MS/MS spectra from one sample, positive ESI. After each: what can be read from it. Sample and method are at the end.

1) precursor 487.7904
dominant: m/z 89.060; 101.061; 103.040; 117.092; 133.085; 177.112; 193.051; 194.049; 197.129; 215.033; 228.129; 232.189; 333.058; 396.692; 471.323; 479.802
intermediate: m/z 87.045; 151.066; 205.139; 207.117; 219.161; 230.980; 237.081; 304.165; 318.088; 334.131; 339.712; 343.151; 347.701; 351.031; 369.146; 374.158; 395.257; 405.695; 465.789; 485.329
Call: Small ions: 101.061 C5H9O2+, 89.060 C4H9O2+, 87.045 C4H7O2+. It comes off at 207 s.

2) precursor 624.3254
dominant: m/z 133.084 [C6H13O3+]; 177.113 [C8H17O4+]; 622.029
intermediate: m/z 89.058 [C4H9O2+]; 133.108; 193.048 [C10H9O4+]; 237.074 [C12H13O5+]; 254.142; 265.162 [C12H25O6+]; 281.103 [C14H17O6+]; 325.129 [C16H21O7+]; 607.301 [C28H47O14+ (loss of NH3)]; 621.386; 621.889; 624.321 [C28H50NO14+ precursor]
minor: m/z 87.046 [C4H7O2+]; 97.065 [C6H9O+]; 117.090 [C6H13O2+]; 124.080; 131.073; 165.087; 175.099; 221.140 [C10H21O5+]; 239.149 [C10H23O6+]; 261.130 [C12H21O6+]; 266.163; 283.177; 309.195; 353.213 [C16H33O8+]; 393.971; 413.981; 484.248; 567.302 [C26H47O13+ (loss of C2H3NO)]; 607.366; 615.354; 622.396
Call: Best ion formula, uncertain: C28H50NO14+. This ion alone may not settle the call. Confidence 0.63. It comes off at 218 s.

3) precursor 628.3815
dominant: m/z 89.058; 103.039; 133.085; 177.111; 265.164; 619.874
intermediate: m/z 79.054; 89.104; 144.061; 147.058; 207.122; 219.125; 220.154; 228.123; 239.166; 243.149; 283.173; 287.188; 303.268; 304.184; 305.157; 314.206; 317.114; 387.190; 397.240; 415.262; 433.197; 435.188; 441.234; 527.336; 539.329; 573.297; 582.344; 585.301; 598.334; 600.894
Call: Mass differences fit C2H6O to 582.344. Small ions: 89.058 C4H9O2+. It comes off at 220 s.

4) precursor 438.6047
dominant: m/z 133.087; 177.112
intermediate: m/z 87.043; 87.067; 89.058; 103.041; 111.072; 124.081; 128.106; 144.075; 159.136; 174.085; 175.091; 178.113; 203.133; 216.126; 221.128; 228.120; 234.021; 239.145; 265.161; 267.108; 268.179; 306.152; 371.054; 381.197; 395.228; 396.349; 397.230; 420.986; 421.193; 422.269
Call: Small ions: 174.085 C6H12N3O3+, 89.058 C4H9O2+, 87.043 C4H7O2+. It comes off at 221 s.

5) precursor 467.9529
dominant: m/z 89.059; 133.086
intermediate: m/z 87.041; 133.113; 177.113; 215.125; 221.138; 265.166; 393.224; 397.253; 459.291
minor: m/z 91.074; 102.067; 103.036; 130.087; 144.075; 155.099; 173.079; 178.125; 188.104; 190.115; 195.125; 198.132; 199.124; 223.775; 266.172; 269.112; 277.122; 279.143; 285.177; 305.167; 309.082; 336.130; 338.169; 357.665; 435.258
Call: Small ions: 144.075 C5H10N3O2+, 91.074 C4H11O2+, 89.059 C4H9O2+. Formula candidates: C13H18BrCl2KN3O4+ (64% of fragment height). It comes off at 224 s.

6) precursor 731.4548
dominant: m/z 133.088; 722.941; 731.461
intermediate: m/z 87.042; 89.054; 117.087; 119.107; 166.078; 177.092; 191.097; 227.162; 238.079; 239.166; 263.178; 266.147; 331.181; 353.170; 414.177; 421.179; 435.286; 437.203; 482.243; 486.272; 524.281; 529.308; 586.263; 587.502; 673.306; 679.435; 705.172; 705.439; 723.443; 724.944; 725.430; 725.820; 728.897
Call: Small ions: 119.107 C6H15O2+, 87.042 C4H7O2+. It comes off at 225 s.

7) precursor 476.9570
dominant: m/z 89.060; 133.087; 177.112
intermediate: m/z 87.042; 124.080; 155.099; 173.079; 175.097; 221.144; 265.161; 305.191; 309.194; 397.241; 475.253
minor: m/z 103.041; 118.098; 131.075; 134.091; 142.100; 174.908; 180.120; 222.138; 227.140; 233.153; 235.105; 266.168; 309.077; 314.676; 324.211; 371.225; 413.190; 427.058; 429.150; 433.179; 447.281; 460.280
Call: Small ions: 118.098 C4H12N3O+, 89.060 C4H9O2+, 87.042 C4H7O2+. It comes off at 225 s.

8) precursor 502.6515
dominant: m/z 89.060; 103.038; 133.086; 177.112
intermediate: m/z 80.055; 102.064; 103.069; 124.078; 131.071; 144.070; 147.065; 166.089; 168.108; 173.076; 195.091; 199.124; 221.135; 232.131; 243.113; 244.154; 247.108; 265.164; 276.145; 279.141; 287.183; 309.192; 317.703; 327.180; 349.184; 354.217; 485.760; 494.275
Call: Small ions: 103.038 C4H7O3+, 89.060 C4H9O2+. It comes off at 226 s.

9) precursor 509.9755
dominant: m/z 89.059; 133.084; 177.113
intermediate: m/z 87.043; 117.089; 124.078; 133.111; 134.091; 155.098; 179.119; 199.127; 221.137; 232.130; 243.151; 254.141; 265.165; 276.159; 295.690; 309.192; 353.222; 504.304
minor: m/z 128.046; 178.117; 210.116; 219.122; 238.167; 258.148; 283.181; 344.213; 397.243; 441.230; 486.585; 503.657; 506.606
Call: Small ions: 89.059 C4H9O2+, 87.043 C4H7O2+. It comes off at 227 s.

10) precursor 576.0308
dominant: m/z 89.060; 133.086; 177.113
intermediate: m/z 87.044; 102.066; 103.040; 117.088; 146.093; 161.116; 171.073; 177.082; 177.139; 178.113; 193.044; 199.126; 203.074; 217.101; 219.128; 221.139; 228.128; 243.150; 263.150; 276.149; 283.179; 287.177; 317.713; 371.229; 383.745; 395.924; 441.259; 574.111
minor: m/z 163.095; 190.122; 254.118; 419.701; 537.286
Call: Small ions: 89.060 C4H9O2+, 87.044 C4H7O2+. It comes off at 234 s.

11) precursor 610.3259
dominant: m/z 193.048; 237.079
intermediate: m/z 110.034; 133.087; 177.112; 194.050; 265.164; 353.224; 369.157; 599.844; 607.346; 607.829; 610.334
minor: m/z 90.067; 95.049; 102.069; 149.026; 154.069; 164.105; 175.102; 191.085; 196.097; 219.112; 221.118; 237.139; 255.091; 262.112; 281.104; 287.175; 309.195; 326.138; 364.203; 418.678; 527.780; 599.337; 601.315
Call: Formula candidates: C28H52NO11S+ (84% of fragment height). It comes off at 243 s.

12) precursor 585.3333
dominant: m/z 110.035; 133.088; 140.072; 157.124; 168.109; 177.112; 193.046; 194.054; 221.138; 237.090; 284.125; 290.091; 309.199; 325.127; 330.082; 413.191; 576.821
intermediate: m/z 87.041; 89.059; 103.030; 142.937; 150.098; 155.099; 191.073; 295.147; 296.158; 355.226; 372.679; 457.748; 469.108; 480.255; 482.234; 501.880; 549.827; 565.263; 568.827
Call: Small ions: 140.072 C7H10NO2+, 89.059 C4H9O2+. It comes off at 243 s.

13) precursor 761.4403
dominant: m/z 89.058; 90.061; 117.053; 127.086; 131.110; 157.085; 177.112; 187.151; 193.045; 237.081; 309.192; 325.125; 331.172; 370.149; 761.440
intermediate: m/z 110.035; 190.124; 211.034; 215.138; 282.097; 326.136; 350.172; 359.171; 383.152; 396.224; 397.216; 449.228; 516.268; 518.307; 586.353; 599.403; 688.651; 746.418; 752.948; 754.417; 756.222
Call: Small ions: 117.053 C5H9O3+, 89.058 C4H9O2+. It comes off at 252 s.

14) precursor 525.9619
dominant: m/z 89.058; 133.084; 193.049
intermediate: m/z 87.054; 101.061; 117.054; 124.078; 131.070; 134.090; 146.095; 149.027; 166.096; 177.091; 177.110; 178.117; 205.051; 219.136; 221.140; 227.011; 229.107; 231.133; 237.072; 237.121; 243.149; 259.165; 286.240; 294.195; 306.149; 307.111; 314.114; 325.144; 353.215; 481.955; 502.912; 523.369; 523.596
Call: Small ions: 117.054 C5H9O3+, 89.058 C4H9O2+, 87.054 C3H7N2O+. It comes off at 253 s.

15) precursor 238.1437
dominant: m/z 178.121 [C11H16NO+ (loss of C2H4O2)]; 238.145 [C13H20NO3+ precursor]
intermediate: m/z 175.143; 193.104; 200.106
minor: m/z 191.136; 193.146; 209.150; 236.201
Call: Likely formula C13H19NO3 ([M+H]+, ion C13H20NO3+). A better scan would help confirm this. Confidence 0.72. It comes off at 270 s.

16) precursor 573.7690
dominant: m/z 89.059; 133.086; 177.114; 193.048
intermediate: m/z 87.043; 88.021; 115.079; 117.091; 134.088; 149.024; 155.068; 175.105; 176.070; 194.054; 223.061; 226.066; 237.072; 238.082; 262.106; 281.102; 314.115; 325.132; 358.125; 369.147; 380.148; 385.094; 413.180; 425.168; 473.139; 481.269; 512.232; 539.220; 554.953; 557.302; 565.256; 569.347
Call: Small ions: 89.059 C4H9O2+, 87.043 C4H7O2+. It comes off at 277 s.

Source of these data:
Organism or sample type: Homo sapiens
Instrument: maXis
Study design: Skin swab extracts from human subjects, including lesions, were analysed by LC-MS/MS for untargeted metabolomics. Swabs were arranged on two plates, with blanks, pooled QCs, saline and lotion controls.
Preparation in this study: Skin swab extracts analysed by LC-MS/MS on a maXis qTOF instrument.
Run details: material: skin swab extract
Study: skin swabs
